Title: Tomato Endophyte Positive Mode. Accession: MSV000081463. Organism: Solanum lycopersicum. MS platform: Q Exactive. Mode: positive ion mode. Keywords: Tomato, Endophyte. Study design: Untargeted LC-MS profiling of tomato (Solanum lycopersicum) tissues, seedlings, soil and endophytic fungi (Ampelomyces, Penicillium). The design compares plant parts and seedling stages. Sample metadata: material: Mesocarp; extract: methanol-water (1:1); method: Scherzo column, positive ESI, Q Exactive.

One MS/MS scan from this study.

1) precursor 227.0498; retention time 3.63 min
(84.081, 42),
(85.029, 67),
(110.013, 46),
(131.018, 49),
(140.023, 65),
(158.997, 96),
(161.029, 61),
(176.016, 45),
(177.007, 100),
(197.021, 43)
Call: Low-mass fragments fit 85.029 C4H5O2+, 84.081 C5H10N+. Often a marker: 84.081 (lysine or pipecolate immonium); isomers are possible. No confident formula. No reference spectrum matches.
